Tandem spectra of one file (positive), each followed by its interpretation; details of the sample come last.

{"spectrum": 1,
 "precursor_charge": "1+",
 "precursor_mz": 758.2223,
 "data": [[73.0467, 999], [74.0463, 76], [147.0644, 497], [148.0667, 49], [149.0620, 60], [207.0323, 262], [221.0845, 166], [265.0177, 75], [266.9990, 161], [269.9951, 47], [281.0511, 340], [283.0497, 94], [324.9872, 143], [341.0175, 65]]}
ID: Likely siloxane background ion. (p = 0.95). tR 10.7 min.

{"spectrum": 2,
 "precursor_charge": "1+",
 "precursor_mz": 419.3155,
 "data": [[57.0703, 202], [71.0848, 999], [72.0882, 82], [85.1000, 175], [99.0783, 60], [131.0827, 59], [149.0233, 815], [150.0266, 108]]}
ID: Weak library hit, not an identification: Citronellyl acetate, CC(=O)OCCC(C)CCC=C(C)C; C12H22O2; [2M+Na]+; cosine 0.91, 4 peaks. Formula candidates: C26H43O4+ (70% of fragment height). The first would be C26H42O4 as [M+H]+. Under C26H43O4+: fragments: 149.0233 C8H5O3+, 85.1000 C6H13+, 71.0848 C5H11+, 57.0703 C4H9+. tR 10.7 min.

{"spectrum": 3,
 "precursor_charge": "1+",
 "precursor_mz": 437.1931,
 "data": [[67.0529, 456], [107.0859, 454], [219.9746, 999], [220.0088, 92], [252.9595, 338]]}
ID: Tentative composition C24H30NaO6+. This scan alone may not settle the call. Some main peaks are unassigned, so the spectrum may be mixed. tR 10.7 min.

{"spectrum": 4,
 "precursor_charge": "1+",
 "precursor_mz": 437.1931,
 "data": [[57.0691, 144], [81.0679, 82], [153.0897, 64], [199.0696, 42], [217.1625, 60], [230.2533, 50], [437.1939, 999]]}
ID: Tentative composition C24H30NaO6+. (p = 0.51). tR 10.8 min.
Peak assignments: m/z 437.1939 precursor | m/z 153.0897 C9H13O2+ | m/z 57.0691 C4H9+

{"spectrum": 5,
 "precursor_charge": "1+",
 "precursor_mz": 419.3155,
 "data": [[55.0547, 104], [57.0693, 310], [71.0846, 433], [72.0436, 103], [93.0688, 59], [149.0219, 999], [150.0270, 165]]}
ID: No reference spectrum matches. No formula scored well. Small ions: 93.0688 C7H9+, 72.0436 C3H6NO+, 71.0846 C5H11+, 57.0693 C4H9+, 55.0547 C4H7+. tR 10.8 min.

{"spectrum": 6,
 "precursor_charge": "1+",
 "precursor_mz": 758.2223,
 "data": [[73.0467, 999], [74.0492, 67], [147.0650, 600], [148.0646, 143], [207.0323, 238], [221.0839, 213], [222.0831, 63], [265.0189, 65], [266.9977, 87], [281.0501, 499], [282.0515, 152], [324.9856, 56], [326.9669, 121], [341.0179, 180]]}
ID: Likely siloxane background ion. (p = 0.95). tR 10.7 min.

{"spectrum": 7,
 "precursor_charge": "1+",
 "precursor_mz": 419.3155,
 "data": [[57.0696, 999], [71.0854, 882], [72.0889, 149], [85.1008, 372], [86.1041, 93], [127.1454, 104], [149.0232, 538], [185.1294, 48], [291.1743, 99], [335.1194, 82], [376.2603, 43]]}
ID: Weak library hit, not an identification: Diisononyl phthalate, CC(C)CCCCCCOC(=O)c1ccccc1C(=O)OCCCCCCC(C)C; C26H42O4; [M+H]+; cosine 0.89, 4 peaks. Formula candidates: C26H43O4+ (64% of fragment height). The first would be C26H42O4 as [M+H]+. Under C26H43O4+: fragment formulas: 149.0232 C8H5O3+, 85.1008 C6H13+, 71.0854 C5H11+, 57.0696 C4H9+. tR 10.8 min.

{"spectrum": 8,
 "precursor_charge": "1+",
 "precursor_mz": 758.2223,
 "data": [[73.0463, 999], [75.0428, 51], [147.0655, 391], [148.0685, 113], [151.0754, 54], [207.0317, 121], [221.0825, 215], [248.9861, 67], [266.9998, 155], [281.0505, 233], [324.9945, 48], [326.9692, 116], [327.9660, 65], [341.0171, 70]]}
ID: Likely siloxane background ion. (p = 0.95). tR 10.8 min.

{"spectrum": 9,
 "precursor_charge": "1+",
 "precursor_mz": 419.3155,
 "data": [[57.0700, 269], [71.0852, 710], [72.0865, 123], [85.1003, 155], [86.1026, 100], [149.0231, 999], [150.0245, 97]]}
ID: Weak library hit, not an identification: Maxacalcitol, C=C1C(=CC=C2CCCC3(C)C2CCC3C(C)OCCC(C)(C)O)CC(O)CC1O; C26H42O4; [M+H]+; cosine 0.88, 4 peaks. Formula candidates: C26H43O4+ (61% of fragment height). The first would be C26H42O4 as [M+H]+. Under C26H43O4+: fragments: 149.0231 C8H5O3+, 85.1003 C6H13+, 71.0852 C5H11+, 57.0700 C4H9+. tR 10.7 min.

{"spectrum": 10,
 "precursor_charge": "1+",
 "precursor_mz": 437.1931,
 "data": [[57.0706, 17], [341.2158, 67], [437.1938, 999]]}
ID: Tentative composition C24H30NaO6+. This scan alone may not settle the call. tR 10.9 min.

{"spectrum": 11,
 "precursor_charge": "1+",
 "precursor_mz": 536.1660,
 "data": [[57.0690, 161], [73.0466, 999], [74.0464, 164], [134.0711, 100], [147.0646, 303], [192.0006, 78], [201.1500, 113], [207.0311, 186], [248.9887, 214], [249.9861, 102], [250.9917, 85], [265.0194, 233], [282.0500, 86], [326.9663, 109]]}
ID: Likely siloxane background ion. (p = 0.95). tR 10.8 min.

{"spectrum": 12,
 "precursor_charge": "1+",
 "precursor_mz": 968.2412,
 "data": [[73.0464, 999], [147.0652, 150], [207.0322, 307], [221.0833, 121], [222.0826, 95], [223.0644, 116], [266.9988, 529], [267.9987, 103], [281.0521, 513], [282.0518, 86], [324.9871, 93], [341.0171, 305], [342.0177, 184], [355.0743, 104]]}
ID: Likely siloxane background ion. (p = 0.95). tR 10.9 min.

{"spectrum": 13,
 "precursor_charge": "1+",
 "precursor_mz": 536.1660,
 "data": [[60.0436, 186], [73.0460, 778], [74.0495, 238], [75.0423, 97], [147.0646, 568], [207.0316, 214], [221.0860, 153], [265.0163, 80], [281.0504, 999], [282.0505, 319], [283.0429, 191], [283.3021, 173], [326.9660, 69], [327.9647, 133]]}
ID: Likely siloxane background ion. (p = 0.95). tR 10.8 min.

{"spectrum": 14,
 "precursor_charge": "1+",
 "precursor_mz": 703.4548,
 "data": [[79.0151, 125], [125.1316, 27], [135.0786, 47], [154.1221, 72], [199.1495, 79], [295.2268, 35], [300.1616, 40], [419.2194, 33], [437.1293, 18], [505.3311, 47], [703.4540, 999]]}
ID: C42H64NaO7+; most likely C42H64O7 as [M+Na]+. No structure assigned. This scan alone may not settle the call. (p = 0.72). tR 10.6 min.
Chance of each structure for C42H64O7 [M+Na]+: CCCCCCCCCCCCCCCCCC(=O)OCC(O)C1OC(c2ccc(C)c(C)c2)OC2COC(c3ccc(C)c(C)c3)OC21: 0.35 | other: 0.65
Peak assignments: m/z 703.4540 precursor | m/z 505.3311 C33H45O4+ | m/z 295.2268 C18H31O3+ | m/z 135.0786 C7H12NaO+ | m/z 125.1316 C9H17+ | m/z 79.0151 C3H4NaO+

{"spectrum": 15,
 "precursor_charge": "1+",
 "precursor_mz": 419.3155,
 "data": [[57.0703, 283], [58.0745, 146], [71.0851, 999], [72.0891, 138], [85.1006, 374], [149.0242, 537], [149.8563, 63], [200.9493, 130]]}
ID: Composition C26H43O4+; not identified further. Class: Benzene and substituted derivatives. This scan alone may not settle the call. (p = 0.98). tR 10.7 min.
Chance of each structure for C26H42O4 [M+H]+: Dinonyl phthalate, CCCCCCCCCOC(=O)c1ccccc1C(=O)OCCCCCCCCC: 0.08 | Diisononyl phthalate, CC(C)CCCCCCOC(=O)c1ccccc1C(=O)OCCCCCCC(C)C: 0.08 | Octyl decyl phthalate, CCCCCCCCCCOC(=O)c1ccccc1C(=O)OCCCCCCCC: 0.07 | 1-O-heptyl 2-O-undecyl benzene-1,2-dicarboxylate, CCCCCCCCCCCOC(=O)c1ccccc1C(=O)OCCCCCCC: 0.03 | other: 0.74
Peak assignments: m/z 85.1006 C6H13+ | m/z 71.0851 C5H11+ | m/z 57.0703 C4H9+

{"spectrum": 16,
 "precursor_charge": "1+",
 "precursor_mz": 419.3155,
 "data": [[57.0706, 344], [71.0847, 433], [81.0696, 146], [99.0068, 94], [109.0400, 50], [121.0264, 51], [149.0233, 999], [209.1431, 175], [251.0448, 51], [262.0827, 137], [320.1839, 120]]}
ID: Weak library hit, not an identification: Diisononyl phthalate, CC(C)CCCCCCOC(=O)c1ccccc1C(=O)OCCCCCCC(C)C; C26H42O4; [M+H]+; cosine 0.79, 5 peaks. Formula candidates: C26H43O4+ (58% of fragment height). The first would be C26H42O4 as [M+H]+. Under C26H43O4+: peaks explained: 149.0233 C8H5O3+, 99.0068 C4H3O3+, 81.0696 C6H9+, 71.0847 C5H11+, 57.0706 C4H9+. tR 10.6 min.

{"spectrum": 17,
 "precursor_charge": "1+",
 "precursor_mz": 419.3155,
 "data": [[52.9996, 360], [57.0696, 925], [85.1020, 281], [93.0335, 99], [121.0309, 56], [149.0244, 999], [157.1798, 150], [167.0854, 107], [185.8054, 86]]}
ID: Composition C26H43O4+; not identified further. This scan alone may not settle the call. tR 10.7 min.

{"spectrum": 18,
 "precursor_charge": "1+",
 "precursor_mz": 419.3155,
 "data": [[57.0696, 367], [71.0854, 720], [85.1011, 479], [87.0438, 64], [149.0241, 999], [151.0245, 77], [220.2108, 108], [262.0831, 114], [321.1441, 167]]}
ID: C26H43O4+; most likely C26H42O4 as [M+H]+. No structure assigned. Class: Benzene and substituted derivatives. This scan alone may not settle the call. (p = 0.88). tR 10.6 min.
Chance of each structure for C26H42O4 [M+H]+: Bis(3,5,5-trimethylhexyl) phthalate, CC(CCOC(=O)c1ccccc1C(=O)OCCC(C)CC(C)(C)C)CC(C)(C)C: 0.12 | Diisononyl phthalate, CC(C)CCCCCCOC(=O)c1ccccc1C(=O)OCCCCCCC(C)C: 0.11 | CC(C)CCCCCCCOC(=O)c1ccccc1C(=O)OCCCCCC(C)C: 0.03 | other: 0.74
Peak assignments: m/z 87.0438 C4H7O2+ | m/z 85.1011 C6H13+ | m/z 71.0854 C5H11+ | m/z 57.0696 C4H9+

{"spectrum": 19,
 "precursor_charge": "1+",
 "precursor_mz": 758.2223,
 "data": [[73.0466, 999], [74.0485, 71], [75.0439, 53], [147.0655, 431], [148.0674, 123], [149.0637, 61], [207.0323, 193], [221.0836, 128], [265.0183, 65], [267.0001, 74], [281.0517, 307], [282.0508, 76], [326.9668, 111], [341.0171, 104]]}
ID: Likely siloxane background ion. (p = 0.95). tR 10.7 min.

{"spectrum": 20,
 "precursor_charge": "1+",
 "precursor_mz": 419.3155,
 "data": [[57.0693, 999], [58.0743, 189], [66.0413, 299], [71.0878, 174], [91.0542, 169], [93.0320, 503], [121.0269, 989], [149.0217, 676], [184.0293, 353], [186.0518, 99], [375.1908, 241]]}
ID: Composition C26H43O4+; not identified further. This scan alone may not settle the call. Some main peaks are unassigned, so the spectrum may be mixed. tR 10.7 min.

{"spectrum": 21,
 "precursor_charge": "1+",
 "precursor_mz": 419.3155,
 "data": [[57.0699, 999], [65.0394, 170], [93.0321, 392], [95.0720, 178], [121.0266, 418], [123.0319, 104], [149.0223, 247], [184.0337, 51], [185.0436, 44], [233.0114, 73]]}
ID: Composition C26H43O4+; not identified further. This scan alone may not settle the call. tR 10.6 min.

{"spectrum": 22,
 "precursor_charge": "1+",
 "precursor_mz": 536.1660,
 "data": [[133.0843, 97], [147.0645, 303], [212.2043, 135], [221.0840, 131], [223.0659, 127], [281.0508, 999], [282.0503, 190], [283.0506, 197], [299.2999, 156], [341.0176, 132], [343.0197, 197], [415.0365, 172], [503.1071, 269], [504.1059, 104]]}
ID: Likely siloxane background ion. (p = 0.95). tR 10.8 min.

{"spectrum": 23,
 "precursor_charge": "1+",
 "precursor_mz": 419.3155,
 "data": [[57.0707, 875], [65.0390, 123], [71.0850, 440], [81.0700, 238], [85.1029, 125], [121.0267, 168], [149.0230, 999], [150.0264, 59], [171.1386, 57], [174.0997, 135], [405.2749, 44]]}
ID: C26H43O4+; most likely C26H42O4 as [M+H]+. No structure assigned. Class: Benzene and substituted derivatives. This scan alone may not settle the call. (p = 0.93). tR 10.9 min.
Chance of each structure for C26H42O4 [M+H]+: CC(C)CCCCCCCOC(=O)c1ccccc1C(=O)OCCCCCC(C)C: 0.10 | Bis(3,5,5-trimethylhexyl) phthalate, CC(CCOC(=O)c1ccccc1C(=O)OCCC(C)CC(C)(C)C)CC(C)(C)C: 0.09 | Octyl decyl phthalate, CCCCCCCCCCOC(=O)c1ccccc1C(=O)OCCCCCCCC: 0.06 | bis(2,4-dimethylheptyl) benzene-1,2-dicarboxylate, CCCC(C)CC(C)COC(=O)c1ccccc1C(=O)OCC(C)CC(C)CCC: 0.05 | other: 0.70
Peak assignments: m/z 149.0230 C8H5O3+ | m/z 81.0700 C6H9+ | m/z 71.0850 C5H11+ | m/z 65.0390 C5H5+ | m/z 57.0707 C4H9+

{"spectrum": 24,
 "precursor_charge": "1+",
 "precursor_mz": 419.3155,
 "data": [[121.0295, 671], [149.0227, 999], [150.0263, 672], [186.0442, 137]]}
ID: C26H43O4+; most likely C26H42O4 as [M+H]+. No structure assigned. tR 10.9 min.

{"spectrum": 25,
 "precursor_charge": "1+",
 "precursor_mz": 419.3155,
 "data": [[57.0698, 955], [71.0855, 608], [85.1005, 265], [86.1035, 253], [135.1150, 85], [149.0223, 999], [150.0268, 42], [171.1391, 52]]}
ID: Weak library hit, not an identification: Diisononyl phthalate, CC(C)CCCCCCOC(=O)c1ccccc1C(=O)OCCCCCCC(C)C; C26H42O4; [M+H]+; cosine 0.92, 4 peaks. Formula candidates: C26H43O4+ (70% of fragment height). The first would be C26H42O4 as [M+H]+. Under C26H43O4+: assigned ions: 149.0223 C8H5O3+, 85.1005 C6H13+, 71.0855 C5H11+, 57.0698 C4H9+. tR 10.7 min.

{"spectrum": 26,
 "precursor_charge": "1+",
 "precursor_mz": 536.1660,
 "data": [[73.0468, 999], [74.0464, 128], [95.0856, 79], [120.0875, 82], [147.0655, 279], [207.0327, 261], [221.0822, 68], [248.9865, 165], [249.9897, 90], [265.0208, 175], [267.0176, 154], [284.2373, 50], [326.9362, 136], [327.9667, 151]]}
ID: Likely siloxane background ion. (p = 0.95). tR 10.8 min.

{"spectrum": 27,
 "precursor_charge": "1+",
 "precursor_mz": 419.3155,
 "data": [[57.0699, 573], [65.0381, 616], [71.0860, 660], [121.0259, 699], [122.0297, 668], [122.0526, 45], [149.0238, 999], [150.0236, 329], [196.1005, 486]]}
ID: Tentatively Diisononyl phthalate, CC(C)CCCCCCOC(=O)c1ccccc1C(=O)OCCCCCCC(C)C or a related isomer (C26H42O4, [M+H]+). Class: Benzene and substituted derivatives. (p = 0.58). tR 10.9 min.
Chance of each structure for C26H42O4 [M+H]+: Diisononyl phthalate, CC(C)CCCCCCOC(=O)c1ccccc1C(=O)OCCCCCCC(C)C: 0.58 | CC(C)CCCCCCCOC(=O)c1ccccc1C(=O)OCCCCCC(C)C: 0.06 | Dinonyl phthalate, CCCCCCCCCOC(=O)c1ccccc1C(=O)OCCCCCCCCC: 0.05 | Bis(3,5,5-trimethylhexyl) phthalate, CC(CCOC(=O)c1ccccc1C(=O)OCCC(C)CC(C)(C)C)CC(C)(C)C: 0.05 | CC(C)CCCCCCCCOC(=O)c1ccccc1C(=O)OCCCCC(C)C: 0.04 | other: 0.22
Peak assignments: m/z 149.0238 C8H5O3+ | m/z 71.0860 C5H11+ | m/z 65.0381 C5H5+ | m/z 57.0699 C4H9+

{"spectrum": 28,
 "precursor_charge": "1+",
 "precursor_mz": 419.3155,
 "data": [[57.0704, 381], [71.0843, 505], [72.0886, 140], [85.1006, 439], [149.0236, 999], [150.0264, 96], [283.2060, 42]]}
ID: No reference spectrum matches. No formula scored well. Small ions: 85.1006 C6H13+, 57.0704 C4H9+. tR 10.7 min.

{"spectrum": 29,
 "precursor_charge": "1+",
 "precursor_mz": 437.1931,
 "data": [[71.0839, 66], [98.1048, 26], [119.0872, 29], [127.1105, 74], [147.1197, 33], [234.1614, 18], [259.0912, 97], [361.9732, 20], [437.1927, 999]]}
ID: Tentative composition C24H30NaO6+. This scan alone may not settle the call. tR 10.9 min.

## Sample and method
Species: Tunicata
Mass spectrometer: 6545 Q-TOF LC/MS
Preparation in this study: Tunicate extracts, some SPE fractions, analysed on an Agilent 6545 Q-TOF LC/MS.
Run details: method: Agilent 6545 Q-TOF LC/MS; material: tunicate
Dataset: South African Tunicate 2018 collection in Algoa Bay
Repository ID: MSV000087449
